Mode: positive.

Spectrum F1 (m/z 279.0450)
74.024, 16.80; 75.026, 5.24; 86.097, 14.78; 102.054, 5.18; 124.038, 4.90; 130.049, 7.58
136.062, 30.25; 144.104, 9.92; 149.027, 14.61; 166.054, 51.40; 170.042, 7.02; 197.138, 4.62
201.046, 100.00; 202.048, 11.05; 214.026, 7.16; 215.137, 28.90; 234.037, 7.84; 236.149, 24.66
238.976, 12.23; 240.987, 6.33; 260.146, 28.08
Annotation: Low-mass fragments fit 74.024 C2H4NO2+. Retention 0.6 min.

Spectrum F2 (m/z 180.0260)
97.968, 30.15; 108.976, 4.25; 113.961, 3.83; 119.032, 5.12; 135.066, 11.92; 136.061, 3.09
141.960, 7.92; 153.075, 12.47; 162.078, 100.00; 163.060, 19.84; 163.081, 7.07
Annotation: Reads as inorganic or metal-containing ion. This scan alone may not settle the call. Confidence 0.77. Retention 0.6 min.

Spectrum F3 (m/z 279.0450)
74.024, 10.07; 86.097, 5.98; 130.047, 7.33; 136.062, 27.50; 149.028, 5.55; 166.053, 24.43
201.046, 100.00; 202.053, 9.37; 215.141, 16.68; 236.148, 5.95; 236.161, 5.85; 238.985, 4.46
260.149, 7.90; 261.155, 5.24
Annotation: Low-mass fragments fit 74.024 C2H4NO2+. Retention 0.6 min.

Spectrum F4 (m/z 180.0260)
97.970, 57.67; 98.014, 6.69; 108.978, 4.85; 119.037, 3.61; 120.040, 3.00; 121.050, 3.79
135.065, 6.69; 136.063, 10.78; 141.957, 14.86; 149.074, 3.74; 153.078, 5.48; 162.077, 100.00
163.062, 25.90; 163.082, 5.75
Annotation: Reads as inorganic or metal-containing ion. This scan alone may not settle the call. Confidence 0.78. Retention 0.6 min.

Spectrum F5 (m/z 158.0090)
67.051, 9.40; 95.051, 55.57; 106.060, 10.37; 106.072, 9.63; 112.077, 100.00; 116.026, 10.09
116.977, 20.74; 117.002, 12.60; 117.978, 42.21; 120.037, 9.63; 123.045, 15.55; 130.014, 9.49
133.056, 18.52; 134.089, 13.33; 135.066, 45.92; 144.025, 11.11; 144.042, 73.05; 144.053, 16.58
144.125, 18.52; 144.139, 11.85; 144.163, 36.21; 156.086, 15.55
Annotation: Unknown. Retention 0.7 min.

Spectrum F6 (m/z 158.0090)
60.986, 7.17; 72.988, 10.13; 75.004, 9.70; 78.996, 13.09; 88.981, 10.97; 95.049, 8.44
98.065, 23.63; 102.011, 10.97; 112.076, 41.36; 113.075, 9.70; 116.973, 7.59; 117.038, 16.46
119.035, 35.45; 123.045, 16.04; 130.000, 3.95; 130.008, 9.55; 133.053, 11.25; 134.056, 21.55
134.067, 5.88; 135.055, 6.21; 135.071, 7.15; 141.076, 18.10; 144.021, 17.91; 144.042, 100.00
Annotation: Unknown. Retention 0.7 min.

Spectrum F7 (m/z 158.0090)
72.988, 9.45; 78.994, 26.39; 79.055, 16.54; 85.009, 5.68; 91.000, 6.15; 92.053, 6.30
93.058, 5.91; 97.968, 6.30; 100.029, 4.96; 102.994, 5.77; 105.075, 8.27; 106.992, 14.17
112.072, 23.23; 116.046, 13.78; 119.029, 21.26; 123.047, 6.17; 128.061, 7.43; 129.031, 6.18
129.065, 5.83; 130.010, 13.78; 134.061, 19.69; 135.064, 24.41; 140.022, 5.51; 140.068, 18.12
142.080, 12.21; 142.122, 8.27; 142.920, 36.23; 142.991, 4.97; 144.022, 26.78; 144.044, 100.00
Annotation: No confident match or formula. Retention 0.7 min.

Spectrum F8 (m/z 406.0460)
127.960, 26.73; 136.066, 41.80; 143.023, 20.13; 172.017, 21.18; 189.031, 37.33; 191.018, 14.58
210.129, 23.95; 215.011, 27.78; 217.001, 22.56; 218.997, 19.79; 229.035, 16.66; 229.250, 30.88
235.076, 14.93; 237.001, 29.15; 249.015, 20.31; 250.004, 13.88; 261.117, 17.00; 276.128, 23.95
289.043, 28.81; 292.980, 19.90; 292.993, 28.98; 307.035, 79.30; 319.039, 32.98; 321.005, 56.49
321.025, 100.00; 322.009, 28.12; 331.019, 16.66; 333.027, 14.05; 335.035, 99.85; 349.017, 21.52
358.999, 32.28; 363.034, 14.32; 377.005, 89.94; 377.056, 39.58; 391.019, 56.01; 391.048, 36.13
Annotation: Not annotated. Retention 0.8 min.

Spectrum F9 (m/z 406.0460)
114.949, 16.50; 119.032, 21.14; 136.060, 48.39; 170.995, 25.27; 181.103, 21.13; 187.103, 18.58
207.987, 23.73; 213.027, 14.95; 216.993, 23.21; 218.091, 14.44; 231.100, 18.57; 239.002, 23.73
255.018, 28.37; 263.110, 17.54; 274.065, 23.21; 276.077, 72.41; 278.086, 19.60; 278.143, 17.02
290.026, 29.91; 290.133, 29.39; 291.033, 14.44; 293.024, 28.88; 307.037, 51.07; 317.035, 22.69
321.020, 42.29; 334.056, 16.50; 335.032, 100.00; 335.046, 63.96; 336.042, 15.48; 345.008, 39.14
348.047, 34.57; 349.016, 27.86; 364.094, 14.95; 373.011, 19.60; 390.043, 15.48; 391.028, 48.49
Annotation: Formula candidates: C18H11F3N3O3S+, score 0.90. Under C18H11F3N3O3S+: assigned ions: 349.016 C17H8F3O3S+, 335.046 C16H10F3N2OS+, 321.020 C16H8F3O2S+, 317.035 C16H8F3N2S+, 293.024 C15H8F3OS+. Retention 0.8 min.

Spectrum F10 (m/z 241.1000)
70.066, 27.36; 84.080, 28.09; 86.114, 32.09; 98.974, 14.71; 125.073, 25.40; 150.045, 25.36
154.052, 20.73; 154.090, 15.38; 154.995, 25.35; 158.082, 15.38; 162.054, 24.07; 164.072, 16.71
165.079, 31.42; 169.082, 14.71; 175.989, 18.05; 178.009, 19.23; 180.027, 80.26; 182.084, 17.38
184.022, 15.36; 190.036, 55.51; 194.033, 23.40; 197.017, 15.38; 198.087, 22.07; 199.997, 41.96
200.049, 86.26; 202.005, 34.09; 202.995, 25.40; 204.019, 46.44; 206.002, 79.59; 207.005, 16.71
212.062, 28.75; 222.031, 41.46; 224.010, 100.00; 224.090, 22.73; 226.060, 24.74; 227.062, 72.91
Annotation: Low-mass fragments fit 70.066 C4H8N+. Commonly read as 70.066 (proline immonium), though other structures fit. Retention 0.8 min.

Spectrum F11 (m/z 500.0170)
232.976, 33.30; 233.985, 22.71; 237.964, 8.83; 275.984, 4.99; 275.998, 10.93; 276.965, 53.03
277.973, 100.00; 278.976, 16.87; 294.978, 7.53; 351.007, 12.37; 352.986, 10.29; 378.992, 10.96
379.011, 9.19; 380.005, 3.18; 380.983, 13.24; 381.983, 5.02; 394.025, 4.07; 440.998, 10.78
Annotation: Reads as inorganic or metal-containing ion. Confidence 0.80. Retention 0.9 min.

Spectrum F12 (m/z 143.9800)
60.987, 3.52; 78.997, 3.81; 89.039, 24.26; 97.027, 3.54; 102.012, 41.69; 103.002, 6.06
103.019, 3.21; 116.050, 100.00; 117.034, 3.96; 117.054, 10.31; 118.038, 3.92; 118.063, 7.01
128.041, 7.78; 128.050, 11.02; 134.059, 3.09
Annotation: No annotation. Retention 0.9 min.

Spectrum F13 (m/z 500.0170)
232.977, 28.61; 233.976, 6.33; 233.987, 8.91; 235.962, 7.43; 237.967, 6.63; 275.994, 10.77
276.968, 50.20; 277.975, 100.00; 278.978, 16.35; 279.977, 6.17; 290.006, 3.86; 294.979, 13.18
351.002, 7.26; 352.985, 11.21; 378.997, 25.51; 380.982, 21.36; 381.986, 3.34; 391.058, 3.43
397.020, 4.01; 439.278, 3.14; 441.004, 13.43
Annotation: Reads as inorganic or metal-containing ion. Confidence 0.80. Retention 0.9 min.

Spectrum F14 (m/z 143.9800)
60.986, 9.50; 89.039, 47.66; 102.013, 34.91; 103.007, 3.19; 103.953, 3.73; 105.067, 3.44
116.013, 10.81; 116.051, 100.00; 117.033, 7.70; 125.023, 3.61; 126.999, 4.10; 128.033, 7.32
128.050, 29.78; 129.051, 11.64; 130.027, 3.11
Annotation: Not annotated. Retention 0.9 min.

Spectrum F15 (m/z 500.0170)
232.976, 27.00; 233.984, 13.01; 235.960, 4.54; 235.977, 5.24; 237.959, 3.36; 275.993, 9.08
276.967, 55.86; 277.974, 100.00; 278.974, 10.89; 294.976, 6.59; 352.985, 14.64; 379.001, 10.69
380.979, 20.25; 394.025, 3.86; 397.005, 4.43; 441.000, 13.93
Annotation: Reads as inorganic or metal-containing ion. Confidence 0.80. Retention 0.9 min.

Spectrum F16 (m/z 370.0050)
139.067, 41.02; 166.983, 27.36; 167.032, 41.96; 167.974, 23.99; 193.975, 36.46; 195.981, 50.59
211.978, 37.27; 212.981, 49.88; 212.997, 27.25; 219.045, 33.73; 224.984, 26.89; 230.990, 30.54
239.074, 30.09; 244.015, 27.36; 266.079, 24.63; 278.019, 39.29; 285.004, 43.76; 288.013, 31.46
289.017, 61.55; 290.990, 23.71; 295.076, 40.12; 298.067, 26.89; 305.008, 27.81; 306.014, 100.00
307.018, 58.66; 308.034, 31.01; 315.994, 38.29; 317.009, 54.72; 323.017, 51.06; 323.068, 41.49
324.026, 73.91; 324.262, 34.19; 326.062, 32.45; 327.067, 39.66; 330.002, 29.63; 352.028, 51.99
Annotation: Probably not a sample metabolite as such: iron adduct ion, FeC13H16NO6S+. This scan alone may not settle the call. Confidence 0.79. Retention 0.9 min.

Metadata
Organism: Lecanicillium psalliotae
MS platform: Xevo TQ MS
This injection: medium: brown rice; strain: H35
Data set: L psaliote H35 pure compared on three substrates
